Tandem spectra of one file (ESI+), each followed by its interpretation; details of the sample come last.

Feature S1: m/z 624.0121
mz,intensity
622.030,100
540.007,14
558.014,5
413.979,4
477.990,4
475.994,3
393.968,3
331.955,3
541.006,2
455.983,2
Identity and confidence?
Likely inorganic or metal-containing ion. A better scan would help confirm this. (p = 0.62). Eluted at 342 s.

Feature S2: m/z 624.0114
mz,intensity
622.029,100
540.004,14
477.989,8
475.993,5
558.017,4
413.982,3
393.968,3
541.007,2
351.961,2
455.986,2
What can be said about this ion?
Likely inorganic or metal-containing ion. A better scan would help confirm this. (p = 0.56). Eluted at 363 s.

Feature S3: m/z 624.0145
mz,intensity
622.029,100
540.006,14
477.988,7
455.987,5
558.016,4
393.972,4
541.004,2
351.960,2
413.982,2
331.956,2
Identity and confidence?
Likely inorganic or metal-containing ion. A better scan would help confirm this. (p = 0.61). Eluted at 364 s.

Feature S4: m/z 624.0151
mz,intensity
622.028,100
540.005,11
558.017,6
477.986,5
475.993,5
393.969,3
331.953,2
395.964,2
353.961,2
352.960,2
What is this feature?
Likely inorganic or metal-containing ion. A better scan would help confirm this. (p = 0.59). Eluted at 368 s.

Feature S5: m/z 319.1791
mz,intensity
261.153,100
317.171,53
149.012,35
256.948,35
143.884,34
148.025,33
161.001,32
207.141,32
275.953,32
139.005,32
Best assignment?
No confident formula. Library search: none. Eluted at 369 s.

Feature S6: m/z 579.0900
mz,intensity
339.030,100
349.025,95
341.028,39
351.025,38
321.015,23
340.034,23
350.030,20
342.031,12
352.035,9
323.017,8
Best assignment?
Ranked ion formulas (unconfirmed): C32H19O11+, score 0.18. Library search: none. Eluted at 392 s.

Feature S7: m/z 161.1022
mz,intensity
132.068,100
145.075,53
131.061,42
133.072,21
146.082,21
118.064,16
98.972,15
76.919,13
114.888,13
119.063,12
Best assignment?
No confident formula. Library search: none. Eluted at 477 s.

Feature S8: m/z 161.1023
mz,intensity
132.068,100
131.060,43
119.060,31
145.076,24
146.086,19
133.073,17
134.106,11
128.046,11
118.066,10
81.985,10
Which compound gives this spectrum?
No confident formula. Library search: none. Eluted at 487 s.

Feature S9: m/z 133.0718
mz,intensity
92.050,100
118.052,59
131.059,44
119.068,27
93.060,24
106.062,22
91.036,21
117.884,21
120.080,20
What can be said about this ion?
Precursor loses HCN to 106.062. By mass alone: 119.068 C5H11O3+. No confident formula. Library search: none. Eluted at 534 s.

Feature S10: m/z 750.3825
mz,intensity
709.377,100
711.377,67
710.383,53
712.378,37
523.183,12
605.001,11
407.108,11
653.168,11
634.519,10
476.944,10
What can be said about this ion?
Ranked ion formulas (unconfirmed): C42H56NO11+, score 0.10. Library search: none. Eluted at 554 s.

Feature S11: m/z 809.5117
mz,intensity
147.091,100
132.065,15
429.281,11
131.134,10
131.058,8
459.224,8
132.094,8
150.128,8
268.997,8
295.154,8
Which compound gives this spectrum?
No confident formula. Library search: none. Eluted at 570 s.

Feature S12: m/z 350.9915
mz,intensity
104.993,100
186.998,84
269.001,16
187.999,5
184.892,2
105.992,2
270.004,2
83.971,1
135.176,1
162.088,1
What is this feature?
Ranked ion formulas (unconfirmed): C9H7N2O13+, score 0.11. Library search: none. Eluted at 640 s.

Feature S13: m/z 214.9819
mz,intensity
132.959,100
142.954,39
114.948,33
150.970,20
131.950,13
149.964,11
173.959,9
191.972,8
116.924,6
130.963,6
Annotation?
Likely inorganic or metal-containing ion. (p = 0.80). Eluted at 652 s.

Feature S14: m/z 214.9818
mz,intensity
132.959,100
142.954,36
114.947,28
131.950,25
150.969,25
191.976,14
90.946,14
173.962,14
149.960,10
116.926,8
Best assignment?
Likely inorganic or metal-containing ion. (p = 0.80). Eluted at 653 s.

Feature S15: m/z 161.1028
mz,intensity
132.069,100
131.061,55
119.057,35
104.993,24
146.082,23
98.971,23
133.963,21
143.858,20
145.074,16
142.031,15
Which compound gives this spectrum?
Precursor loses C3H6 to 119.057. No confident formula. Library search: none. Eluted at 655 s.

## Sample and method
Acquired on: impact
Sample metadata: extract: aerosol headspace collection; method: injection 10 uL; material: sea spray aerosol
Title: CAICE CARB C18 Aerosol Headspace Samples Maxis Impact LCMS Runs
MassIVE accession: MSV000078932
